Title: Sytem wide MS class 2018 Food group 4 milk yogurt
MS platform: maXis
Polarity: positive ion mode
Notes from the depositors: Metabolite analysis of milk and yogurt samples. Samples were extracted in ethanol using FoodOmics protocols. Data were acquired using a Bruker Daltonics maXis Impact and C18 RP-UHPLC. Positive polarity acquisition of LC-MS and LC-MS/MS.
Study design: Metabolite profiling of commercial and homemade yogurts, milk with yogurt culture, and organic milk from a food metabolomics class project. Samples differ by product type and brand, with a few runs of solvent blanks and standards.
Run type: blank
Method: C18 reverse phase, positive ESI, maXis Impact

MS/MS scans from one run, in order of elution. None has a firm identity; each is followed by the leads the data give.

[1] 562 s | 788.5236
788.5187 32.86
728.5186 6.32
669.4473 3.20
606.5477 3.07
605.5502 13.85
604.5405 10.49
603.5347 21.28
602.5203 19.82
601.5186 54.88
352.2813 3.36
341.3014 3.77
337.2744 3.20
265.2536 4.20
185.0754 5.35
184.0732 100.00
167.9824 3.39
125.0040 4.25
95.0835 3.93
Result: Best ion formula, uncertain: C45H75NO8P+. The call may need more than this one scan.

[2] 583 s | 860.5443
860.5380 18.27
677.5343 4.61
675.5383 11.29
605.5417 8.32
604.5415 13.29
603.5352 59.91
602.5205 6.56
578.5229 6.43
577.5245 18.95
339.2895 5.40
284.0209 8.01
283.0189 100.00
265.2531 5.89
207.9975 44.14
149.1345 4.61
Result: Best ion formula, uncertain: C46H80NNaO10P+. This ion alone may not settle the call.

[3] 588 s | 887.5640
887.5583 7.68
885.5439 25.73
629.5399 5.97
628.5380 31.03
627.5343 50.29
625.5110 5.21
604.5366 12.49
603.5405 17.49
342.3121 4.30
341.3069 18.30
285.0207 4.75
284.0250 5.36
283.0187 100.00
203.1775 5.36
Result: Best ion formula, uncertain: C47H84O13P+. This ion alone may not settle the call.

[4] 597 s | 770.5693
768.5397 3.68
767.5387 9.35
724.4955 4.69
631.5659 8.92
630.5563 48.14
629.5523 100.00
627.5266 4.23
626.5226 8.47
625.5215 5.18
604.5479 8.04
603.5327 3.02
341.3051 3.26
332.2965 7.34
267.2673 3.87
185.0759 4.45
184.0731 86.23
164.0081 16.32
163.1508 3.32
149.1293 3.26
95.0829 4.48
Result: Ion formula C43H81NO8P+; adduct and structure open. Likely class: Glycerophospholipids. This scan alone may not settle the call.

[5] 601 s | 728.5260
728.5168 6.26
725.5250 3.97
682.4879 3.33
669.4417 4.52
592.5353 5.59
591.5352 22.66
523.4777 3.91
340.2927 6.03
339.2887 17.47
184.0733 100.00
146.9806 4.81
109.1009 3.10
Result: Fragment formulas: 591.5352 C38H71O4+, 339.2887 C21H39O3+. Ion C40H75NO8P+, likely [M+H]+ of C40H74NO8P; structure open. Likely class: Glycerophospholipids.

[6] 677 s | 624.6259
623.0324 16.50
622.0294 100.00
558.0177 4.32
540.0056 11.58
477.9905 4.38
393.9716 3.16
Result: Best ion formula, uncertain: C40H82NO3+. Some main peaks are unassigned, so the spectrum may be mixed.
